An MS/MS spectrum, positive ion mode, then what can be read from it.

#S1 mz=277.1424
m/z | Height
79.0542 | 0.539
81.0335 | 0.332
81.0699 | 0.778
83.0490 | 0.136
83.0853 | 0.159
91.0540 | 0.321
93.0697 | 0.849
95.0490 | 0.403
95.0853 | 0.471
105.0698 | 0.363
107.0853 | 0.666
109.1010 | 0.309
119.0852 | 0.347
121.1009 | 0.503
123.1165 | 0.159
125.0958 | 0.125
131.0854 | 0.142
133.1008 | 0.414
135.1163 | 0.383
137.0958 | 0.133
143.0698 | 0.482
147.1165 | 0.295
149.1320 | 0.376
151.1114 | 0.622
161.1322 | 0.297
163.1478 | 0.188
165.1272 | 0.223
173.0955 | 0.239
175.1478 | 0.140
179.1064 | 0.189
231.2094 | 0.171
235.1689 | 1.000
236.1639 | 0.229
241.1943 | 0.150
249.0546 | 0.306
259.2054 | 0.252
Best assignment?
Composition C16H21O4+; not identified further. A better scan would help confirm this. RT 319 s.
Fragment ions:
- 79.0542 C6H7+
- 81.0335 C5H5O+
- 81.0699 C6H9+
- 83.0490 C5H7O+
- 83.0853 C6H11+
- 91.0540 C7H7+
- 93.0697 C7H9+
- 95.0490 C6H7O+
- 95.0853 C7H11+
- 105.0698 C8H9+
- 107.0853 C8H11+
- 109.1010 C8H13+
- 119.0852 C9H11+
- 121.1009 C9H13+
- 123.1165 C9H15+
- 125.0958 C8H13O+
- 131.0854 C10H11+
- 133.1008 C10H13+
- 135.1163 C10H15+
- 137.0958 C9H13O+
- 143.0698 C7H11O3+
- 147.1165 C11H15+
- 149.1320 C11H17+
- 151.1114 C10H15O+
- 161.1322 C12H17+
- 163.1478 C12H19+
- 165.1272 C11H17O+
- 173.0955 C12H13O+
- 175.1478 C13H19+
- 179.1064 C11H15O2+ loss of C5H6O2

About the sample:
Organism or sample type: Homo sapiens
Mass spectrometer: Q Exactive
Study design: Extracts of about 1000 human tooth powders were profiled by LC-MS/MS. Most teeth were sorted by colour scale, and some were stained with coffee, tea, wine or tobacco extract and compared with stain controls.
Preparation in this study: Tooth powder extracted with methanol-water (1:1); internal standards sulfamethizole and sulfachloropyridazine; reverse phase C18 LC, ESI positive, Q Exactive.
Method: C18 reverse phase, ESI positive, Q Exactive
Clinical group: no disease reported
Extract: methanol-water (1:1)
Material: tooth powder
Title: phase2 1000 teeth
